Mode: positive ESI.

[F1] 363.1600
strong (>30%): 152.073 [C8H10NO2+] 194.084 166.089
medium (5-30%): 363.159 [C18H23N2O6+ (precursor)] 96.082 [C6H10N+] 134.062 [C8H8NO+] 124.077 [C7H10NO+] 345.148 [C18H21N2O5+ (loss of H2O)] 168.067 [C8H10NO3+ (loss of C10H13NO3)] 136.077 [C8H10NO+] 275.142 [C15H19N2O3+ (loss of C3H4O3)] 303.138 [C16H19N2O4+ (loss of C2H4O2)] 202.110 108.082 [C7H10N+] 148.077 [C9H10NO+] 335.166 70.066 [C4H8N+]
weak (<5%): 345.211 122.097 [C8H12N+] 120.083 [C8H10N+] 108.046 [C6H6NO+] 253.928 122.062 [C7H8NO+] 95.087 [C7H11+] 203.123 90.902 242.999 80.030
Annotation?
Ion C18H23N2O6+, likely [M+H]+ of C18H22N2O6; structure open. Estimated probability 0.79. RT = 249 s

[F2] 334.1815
strong (>30%): 221.095 [C8H17N2O3S+ (loss of C6H11NO)] 86.097 [C5H12N+] 175.089 158.062
medium (5-30%): 130.067 [C9H8N+] 157.078 203.084 [C8H15N2O2S+ (loss of C6H13NO2)] 334.179 [C14H28N3O4S+ (precursor)] 159.094 [C7H15N2S+ (loss of C7H13NO4)] 132.046 272.179 [C13H26N3OS+ (loss of CH2O3)] 81.071 [C6H9+]
weak (<5%): 286.684 299.143 [C14H23N2O3S+ (loss of H2O + NH3)] 146.860 55.055 [C4H7+] 84.082 [C5H10N+]
Best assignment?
Ion C14H28N3O4S+, likely [M+H]+ of C14H27N3O4S; structure open. A better scan would help confirm this. Estimated probability 0.86. RT = 250 s.
Candidates for C14H27N3O4S [M+H]+, with the chance of each: Met-Ala-Leu, CSCCC(N)C(=O)NC(C)C(=O)NC(CC(C)C)C(=O)O: 16% | Met-Ala-Ile, CCC(C)C(NC(=O)C(C)NC(=O)C(N)CCSC)C(=O)O: 3% | none of these: 81%

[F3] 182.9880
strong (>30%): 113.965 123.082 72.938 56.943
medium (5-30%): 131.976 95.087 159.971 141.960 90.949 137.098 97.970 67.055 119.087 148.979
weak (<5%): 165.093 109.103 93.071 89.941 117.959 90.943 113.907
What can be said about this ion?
Likely inorganic or metal-containing ion. Estimated probability 0.80. RT = 250 s

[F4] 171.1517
strong (>30%): 171.151 [C9H19N2O+ (precursor)] 89.072 [C3H9N2O+ (loss of C6H10)] 72.045 [C3H6NO+ (loss of C6H13N)] 148.979 83.087 [C6H11+ (loss of C3H8N2O)] 111.082 [C7H11O+ (loss of C2H8N2)] 55.055 [C4H7+ (loss of C5H12N2O)]
medium (5-30%): 89.941 130.968 125.098 [C8H13O+ (loss of CH6N2)] 107.952 69.071 [C5H9+ (loss of C4H10N2O)] 93.071 [C7H9+ (loss of C2H10N2O)] 153.093 107.087 [C8H11+ (loss of CH8N2O)] 71.930 125.963 111.045
weak (<5%): 81.071 [C6H9+ (loss of C3H10N2O)] 61.994 72.938 67.055 95.095 113.060
Best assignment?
Ion C9H19N2O+, likely [M+H]+ of C9H18N2O; structure open. A better scan would help confirm this. Estimated probability 0.84. RT = 251 s.
Candidates for C9H18N2O [M+H]+, with the chance of each: 3-Cyclohexyl-1,1-dimethylurea, CN(C)C(=O)NC1CCCCC1: 45% | none of these: 55%

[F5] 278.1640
strong (>30%): 97.066 [C6H9O+ (loss of C6H15NO5)] 115.077 [C6H11O2+ (loss of C6H13NO4)]
medium (5-30%): 125.062 [C7H9O2+ (loss of C5H15NO4)] 57.034 [C3H5O+] 101.061 [C5H9O2+ (loss of C7H15NO4)] 69.071 [C5H9+] 55.055 [C4H7+] 123.082 [C8H11O+ (loss of C4H13NO5)] 111.046 [C6H7O2+ (loss of C6H17NO4)] 169.088 109.066 [C7H9O+ (loss of C5H15NO5)] 243.125 [C12H19O5+ (loss of H2O + NH3)] 143.072 [C7H11O3+ (loss of C5H13NO3)] 165.094 79.055 [C6H7+ (loss of C6H17NO6)] 81.071 [C6H9+ (loss of C6H15NO6)]
weak (<5%): 73.066 [C4H9O+] 105.071 248.206 59.050 95.087 55.935 179.170 198.787 79.030
What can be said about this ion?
Ion C12H24NO6+, likely [M+NH4]+ of C12H20O6; structure open. A better scan would help confirm this. Estimated probability 0.73. RT = 252 s

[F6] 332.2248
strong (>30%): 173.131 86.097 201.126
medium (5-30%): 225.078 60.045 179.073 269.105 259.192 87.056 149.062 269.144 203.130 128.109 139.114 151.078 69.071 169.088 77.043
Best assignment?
Tentative formulas, best first: C20H30NO3+ 0.39. Low-mass fragments fit 128.109 C7H14NO+, 87.056 C3H7N2O+, 86.097 C5H12N+, 69.071 C5H9+, 60.045 C2H6NO+. Possible markers: 86.097 (leucine or isoleucine immonium). RT = 252 s

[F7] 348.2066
strong (>30%): 169.088 109.066 [C7H9O+]
medium (5-30%): 123.082 [C8H11O+] 81.071 [C6H9+] 101.061 [C5H9O2+] 111.046 [C6H7O2+] 88.077 79.055 [C6H7+] 125.062 242.127 [C8H20NO7+ (loss of C8H10)] 331.180 153.948
weak (<5%): 50.991
Identity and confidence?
Tentative composition C16H30NO7+. A better scan would help confirm this. Estimated probability 0.85. RT = 253 s

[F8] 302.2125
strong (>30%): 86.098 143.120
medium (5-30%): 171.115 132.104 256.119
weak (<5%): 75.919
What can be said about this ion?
Low-mass fragments fit 143.120 C7H15N2O+, 86.098 C5H12N+. Possible markers: 86.098 (leucine or isoleucine immonium). RT = 253 s

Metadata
Organism or sample type: Mus musculus
Acquired on: Q Exactive
Study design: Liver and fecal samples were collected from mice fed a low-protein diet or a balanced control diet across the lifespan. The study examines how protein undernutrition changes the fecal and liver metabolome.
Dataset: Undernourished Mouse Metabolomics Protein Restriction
